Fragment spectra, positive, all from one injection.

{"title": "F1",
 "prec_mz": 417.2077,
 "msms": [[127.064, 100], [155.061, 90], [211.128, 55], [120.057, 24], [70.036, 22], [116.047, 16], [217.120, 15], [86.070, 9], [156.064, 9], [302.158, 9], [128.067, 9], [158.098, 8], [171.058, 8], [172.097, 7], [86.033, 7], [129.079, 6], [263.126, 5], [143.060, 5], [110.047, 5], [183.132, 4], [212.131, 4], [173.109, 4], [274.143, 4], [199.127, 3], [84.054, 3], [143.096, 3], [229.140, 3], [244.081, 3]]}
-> Small ions: 172.097 C8H14NO3+, 143.060 C9H7N2+. Elutes at 2.7 min.

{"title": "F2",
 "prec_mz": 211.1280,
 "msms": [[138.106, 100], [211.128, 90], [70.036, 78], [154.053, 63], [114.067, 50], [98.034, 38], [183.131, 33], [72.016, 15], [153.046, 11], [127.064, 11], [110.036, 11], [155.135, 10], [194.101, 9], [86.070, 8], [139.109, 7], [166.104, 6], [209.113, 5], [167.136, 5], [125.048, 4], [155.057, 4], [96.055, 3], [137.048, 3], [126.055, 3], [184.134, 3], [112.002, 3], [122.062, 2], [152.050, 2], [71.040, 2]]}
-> Precursor loses CO to 183.131. Small ions: 98.034 C3H4N3O+. Elutes at 2.7 min.

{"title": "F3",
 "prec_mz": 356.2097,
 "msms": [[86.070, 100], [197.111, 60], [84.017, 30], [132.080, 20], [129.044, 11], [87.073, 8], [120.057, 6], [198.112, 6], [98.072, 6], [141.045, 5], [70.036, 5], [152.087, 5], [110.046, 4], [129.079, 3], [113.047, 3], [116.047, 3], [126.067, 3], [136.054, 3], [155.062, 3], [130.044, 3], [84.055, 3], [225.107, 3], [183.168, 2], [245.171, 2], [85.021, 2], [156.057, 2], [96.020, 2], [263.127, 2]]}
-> Small ions: 141.045 C9H5N2+, 98.072 C4H8N3+. Elutes at 3.2 min.

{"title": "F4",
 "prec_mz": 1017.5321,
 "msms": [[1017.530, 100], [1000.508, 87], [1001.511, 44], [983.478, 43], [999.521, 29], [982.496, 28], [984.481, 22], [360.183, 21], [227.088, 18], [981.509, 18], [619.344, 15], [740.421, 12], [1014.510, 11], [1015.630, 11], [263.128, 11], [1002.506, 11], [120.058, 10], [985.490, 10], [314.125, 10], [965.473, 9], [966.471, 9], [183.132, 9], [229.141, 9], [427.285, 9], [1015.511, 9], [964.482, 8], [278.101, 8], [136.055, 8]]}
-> Precursor loses H2O to 999.521, 2 H2O to 981.509. Elutes at 3.9 min.

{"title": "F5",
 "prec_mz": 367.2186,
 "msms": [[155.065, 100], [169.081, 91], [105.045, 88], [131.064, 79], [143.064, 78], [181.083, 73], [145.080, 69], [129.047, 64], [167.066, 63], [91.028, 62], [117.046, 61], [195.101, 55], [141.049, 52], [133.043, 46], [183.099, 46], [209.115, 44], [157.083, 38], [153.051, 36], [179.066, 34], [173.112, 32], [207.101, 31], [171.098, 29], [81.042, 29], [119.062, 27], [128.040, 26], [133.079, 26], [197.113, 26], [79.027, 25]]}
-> Small ions: 105.045 C6H5N2+. Elutes at 3.9 min.

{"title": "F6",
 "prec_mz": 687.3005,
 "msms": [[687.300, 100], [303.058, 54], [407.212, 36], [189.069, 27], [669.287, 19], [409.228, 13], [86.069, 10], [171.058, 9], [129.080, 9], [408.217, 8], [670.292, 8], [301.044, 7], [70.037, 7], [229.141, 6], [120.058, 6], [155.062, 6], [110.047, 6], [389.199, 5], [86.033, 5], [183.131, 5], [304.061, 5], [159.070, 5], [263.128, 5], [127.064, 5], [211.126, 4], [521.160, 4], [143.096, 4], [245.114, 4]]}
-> Tentative composition C34H48NaO13+. This scan alone may not settle the call. Elutes at 3.9 min.

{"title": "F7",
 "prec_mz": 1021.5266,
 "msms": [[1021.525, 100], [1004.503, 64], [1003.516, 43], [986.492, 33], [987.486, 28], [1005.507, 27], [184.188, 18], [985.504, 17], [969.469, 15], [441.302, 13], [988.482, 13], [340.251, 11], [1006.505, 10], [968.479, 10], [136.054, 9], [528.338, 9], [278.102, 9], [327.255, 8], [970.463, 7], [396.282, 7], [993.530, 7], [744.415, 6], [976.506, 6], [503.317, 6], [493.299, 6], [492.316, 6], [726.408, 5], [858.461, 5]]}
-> Precursor loses H2O to 1003.516, CO to 993.530, 2 H2O to 985.504. Elutes at 4.0 min.

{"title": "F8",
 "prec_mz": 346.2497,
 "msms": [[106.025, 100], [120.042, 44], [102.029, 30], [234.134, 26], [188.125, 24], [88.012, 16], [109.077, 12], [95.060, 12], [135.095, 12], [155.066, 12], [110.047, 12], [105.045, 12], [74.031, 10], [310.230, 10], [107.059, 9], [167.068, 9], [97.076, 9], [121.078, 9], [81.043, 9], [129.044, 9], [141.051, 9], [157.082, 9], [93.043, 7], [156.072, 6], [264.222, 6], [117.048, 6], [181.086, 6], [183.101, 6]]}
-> Small ions: 97.076 C5H9N2+. Elutes at 4.0 min.

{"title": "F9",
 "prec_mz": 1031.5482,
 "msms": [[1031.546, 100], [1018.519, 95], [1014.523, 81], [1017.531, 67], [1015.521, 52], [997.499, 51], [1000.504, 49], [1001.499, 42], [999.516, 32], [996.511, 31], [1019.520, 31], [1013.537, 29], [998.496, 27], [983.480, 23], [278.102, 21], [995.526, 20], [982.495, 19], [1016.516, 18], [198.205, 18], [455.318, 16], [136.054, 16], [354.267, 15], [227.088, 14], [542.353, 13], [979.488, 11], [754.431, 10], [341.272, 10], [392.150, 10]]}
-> Precursor loses H2O to 1013.537, CH5N to 1000.504, H2O + NH3 to 996.511, 2 H2O to 995.526. Elutes at 4.2 min.

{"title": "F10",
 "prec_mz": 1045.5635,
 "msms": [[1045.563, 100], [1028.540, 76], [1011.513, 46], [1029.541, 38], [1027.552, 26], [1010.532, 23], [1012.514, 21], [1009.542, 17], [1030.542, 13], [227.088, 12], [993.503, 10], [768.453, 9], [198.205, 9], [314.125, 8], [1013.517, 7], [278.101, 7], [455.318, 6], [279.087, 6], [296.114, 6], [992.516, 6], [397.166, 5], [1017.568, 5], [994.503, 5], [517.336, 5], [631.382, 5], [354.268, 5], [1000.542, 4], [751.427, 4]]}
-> Precursor loses H2O to 1027.552, 2 H2O to 1009.542. Elutes at 4.3 min.

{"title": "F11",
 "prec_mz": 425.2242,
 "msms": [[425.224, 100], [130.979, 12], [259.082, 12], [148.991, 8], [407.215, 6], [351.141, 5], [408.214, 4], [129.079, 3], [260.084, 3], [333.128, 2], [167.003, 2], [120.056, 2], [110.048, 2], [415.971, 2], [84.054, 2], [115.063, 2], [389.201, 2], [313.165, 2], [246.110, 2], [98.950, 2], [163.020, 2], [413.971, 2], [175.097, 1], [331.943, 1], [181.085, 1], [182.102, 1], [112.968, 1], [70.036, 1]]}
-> Precursor loses 2 H2O to 389.201. Small ions: 120.056 C6H6N3+. Elutes at 4.3 min.

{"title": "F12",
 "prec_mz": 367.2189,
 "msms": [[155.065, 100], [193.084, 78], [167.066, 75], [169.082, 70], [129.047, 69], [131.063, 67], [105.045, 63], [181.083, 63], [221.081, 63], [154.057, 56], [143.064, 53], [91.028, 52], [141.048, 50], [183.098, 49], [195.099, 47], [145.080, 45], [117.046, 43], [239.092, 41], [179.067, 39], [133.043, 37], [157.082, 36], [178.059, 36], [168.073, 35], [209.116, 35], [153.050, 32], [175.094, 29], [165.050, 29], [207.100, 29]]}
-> Small ions: 105.045 C6H5N2+. Elutes at 4.3 min.

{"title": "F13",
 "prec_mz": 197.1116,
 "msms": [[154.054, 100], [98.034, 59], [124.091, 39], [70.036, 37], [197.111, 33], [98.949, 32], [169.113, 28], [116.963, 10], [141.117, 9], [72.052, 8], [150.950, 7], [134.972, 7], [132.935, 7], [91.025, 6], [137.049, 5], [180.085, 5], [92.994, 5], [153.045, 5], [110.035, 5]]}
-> Unassigned. Elutes at 4.4 min.

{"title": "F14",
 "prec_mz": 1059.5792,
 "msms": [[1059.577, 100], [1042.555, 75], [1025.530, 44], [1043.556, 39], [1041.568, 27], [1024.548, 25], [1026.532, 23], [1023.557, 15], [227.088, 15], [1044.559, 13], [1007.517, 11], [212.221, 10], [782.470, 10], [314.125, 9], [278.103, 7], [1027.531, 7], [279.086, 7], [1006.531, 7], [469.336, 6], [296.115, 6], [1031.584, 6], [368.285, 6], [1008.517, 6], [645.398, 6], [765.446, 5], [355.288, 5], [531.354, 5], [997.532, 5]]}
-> Precursor loses H2O to 1041.568, 2 H2O to 1023.557. Elutes at 4.4 min.

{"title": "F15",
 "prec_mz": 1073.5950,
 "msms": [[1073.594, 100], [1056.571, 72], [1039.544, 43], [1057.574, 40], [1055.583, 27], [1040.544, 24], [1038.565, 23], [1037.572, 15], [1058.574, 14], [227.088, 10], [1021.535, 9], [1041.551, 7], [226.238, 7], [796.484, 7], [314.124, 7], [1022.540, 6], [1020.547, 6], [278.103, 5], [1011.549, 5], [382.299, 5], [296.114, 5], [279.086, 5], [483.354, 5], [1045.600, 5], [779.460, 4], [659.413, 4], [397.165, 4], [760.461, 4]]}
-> Precursor loses H2O to 1055.583, 2 H2O to 1037.572. Elutes at 4.5 min.

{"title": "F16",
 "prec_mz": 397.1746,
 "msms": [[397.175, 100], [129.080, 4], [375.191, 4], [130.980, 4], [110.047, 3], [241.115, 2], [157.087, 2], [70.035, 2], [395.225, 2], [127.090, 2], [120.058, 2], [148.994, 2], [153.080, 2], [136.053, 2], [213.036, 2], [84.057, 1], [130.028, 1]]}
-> Tentative composition C20H26N2NaO5+. This scan alone may not settle the call. Elutes at 4.6 min.

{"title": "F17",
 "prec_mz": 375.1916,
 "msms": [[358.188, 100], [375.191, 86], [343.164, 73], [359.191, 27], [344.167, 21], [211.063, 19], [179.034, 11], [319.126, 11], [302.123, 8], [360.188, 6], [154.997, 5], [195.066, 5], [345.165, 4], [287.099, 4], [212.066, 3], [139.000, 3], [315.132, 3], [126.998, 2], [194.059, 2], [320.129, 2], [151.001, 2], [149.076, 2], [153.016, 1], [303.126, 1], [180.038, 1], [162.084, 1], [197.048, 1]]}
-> Tentative composition C20H27N2O5+. This ion alone may not settle the call. Elutes at 4.6 min.

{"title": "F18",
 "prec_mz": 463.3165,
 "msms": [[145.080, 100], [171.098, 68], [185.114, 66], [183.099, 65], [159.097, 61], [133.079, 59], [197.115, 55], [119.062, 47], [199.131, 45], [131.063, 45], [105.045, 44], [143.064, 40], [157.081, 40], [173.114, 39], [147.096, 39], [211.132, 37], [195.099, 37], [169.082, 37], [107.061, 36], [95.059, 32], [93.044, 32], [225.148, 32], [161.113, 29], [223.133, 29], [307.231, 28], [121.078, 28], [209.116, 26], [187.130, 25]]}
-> Small ions: 107.061 C6H7N2+, 105.045 C6H5N2+. Elutes at 4.6 min.

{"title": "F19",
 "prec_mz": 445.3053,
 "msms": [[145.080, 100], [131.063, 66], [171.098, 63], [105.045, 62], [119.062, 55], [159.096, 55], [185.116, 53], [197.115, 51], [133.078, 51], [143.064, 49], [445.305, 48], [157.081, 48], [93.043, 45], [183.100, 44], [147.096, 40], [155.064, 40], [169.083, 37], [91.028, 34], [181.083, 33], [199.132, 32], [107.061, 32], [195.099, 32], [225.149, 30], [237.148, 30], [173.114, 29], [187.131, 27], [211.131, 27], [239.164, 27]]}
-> Small ions: 105.045 C6H5N2+. Elutes at 4.8 min.

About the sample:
Sample origin: Staphylococcus sp.
Instrument: impact HD
This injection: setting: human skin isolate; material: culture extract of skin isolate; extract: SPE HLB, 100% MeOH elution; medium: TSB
Project: Human Skin Microbiome Isolates
Repository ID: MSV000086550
